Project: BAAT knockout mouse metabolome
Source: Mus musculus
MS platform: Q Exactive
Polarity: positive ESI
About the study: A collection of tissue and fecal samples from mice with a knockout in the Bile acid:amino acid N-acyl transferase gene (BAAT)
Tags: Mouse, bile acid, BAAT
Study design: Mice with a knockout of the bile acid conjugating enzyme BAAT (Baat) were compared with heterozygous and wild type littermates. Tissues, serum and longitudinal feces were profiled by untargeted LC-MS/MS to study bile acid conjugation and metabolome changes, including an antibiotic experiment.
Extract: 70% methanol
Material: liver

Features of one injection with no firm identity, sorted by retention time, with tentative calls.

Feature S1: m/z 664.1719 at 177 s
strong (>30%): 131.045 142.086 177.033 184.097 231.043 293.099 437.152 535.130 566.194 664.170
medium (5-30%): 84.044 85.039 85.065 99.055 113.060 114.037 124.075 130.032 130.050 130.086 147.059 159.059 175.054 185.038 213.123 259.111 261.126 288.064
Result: Losses from the precursor: H3PO4 to 566.194, C5H7NO3 to 535.130. Small ions: 142.086 C7H12NO2+, 130.086 C6H12NO2+, 130.050 C5H8NO3+, 124.075 C7H10NO+, 113.060 C6H9O2+, 99.055 C4H7N2O+, 85.065 C5H9O+, 85.039 C3H5N2O+, 84.044 C4H6NO+. Possible markers: 84.044 (glutamate or glutamine fragment). No formula scored well. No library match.

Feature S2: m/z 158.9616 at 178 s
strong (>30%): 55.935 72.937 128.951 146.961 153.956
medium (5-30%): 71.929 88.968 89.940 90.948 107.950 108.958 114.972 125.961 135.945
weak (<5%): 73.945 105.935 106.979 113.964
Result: Likely inorganic or metal-containing ion.

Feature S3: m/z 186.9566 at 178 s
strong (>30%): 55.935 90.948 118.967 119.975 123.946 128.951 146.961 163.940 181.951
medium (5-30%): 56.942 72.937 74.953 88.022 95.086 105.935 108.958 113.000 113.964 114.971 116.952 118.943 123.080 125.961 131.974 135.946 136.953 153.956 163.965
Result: Likely inorganic or metal-containing ion.

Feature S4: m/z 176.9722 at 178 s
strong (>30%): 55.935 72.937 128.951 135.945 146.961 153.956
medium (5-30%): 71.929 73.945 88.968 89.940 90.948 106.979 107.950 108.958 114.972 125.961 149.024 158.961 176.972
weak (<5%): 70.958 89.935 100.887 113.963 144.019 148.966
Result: Likely inorganic or metal-containing ion.

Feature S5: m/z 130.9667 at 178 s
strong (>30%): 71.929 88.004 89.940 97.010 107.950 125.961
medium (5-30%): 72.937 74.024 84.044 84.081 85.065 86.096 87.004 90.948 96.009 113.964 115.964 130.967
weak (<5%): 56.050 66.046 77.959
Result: Likely iron adduct ion: FeC2H5NO2+.

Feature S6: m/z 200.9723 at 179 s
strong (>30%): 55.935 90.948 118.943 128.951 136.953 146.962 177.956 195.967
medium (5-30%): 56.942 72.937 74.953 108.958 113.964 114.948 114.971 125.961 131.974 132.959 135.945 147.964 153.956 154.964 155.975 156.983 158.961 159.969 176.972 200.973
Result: Likely inorganic or metal-containing ion.

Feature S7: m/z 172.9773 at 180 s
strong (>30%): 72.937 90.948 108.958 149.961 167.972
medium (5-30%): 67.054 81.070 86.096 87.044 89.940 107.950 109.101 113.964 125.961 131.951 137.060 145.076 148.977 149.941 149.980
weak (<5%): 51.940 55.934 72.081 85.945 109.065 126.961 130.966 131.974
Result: Likely inorganic or metal-containing ion.

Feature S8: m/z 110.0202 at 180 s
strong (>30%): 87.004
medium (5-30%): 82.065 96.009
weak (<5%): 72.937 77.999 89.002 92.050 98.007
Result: Likely magnesium adduct ion: MgC2H4N3O+. A better scan would help confirm this.

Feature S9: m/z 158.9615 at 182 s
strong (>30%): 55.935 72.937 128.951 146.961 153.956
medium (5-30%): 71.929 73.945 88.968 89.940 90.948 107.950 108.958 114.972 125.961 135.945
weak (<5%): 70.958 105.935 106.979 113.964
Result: Likely inorganic or metal-containing ion.

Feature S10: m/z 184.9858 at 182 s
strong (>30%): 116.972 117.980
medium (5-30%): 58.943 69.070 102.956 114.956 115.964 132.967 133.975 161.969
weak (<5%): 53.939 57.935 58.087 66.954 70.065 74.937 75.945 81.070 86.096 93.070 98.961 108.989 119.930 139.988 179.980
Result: Likely inorganic or metal-containing ion.

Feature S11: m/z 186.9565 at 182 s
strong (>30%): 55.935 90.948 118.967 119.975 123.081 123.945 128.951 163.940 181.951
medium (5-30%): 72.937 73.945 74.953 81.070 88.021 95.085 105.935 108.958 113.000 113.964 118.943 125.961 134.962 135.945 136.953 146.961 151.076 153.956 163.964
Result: Likely inorganic or metal-containing ion.

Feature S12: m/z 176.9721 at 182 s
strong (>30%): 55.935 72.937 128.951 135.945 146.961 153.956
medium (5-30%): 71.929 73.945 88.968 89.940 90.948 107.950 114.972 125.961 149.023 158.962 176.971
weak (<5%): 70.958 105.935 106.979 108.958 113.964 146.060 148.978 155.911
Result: Likely inorganic or metal-containing ion.

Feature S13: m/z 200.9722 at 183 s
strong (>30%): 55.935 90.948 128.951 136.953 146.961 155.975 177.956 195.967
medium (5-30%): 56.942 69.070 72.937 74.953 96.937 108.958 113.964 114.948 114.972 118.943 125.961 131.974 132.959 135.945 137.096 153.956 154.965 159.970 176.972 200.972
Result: Likely inorganic or metal-containing ion.

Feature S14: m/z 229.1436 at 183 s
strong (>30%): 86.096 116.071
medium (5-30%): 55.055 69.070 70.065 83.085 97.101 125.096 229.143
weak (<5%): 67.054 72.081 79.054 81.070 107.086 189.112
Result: Losses from the precursor: C5H8O4 to 97.101. Small ions: 125.096 C8H13O+, 97.101 C7H13+, 86.096 C5H12N+, 83.085 C6H11+, 70.065 C4H8N+, 69.070 C5H9+, 55.055 C4H7+. Possible markers: 86.096 (leucine or isoleucine immonium), 70.065 (proline immonium). No formula scored well. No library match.

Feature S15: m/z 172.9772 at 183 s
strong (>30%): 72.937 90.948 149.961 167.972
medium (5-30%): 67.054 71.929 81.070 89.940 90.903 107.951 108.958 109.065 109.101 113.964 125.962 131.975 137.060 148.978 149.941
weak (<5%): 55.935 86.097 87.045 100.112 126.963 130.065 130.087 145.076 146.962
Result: Likely inorganic or metal-containing ion.

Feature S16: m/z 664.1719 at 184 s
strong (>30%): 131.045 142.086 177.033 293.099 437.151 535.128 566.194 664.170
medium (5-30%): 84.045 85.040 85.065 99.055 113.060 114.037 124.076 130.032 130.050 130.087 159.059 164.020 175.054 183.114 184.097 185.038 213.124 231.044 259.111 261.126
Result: Losses from the precursor: H3PO4 to 566.194, C5H7NO3 to 535.128. Small ions: 142.086 C7H12NO2+, 130.087 C6H12NO2+, 130.050 C5H8NO3+, 124.076 C7H10NO+, 113.060 C6H9O2+, 99.055 C4H7N2O+, 85.065 C5H9O+, 85.040 C3H5N2O+, 84.045 C4H6NO+. No formula scored well. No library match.

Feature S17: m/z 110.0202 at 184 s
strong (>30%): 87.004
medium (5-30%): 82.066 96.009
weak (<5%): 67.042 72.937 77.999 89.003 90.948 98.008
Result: Likely magnesium adduct ion: MgC2H4N3O+. A better scan would help confirm this.

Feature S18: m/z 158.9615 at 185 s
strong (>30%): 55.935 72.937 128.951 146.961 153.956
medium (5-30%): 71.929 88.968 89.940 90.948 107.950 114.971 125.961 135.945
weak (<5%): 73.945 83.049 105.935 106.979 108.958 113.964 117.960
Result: Likely inorganic or metal-containing ion.

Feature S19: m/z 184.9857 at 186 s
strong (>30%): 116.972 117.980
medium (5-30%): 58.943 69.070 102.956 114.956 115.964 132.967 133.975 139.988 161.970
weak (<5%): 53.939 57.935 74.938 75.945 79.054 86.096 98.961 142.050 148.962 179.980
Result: Likely inorganic or metal-containing ion.
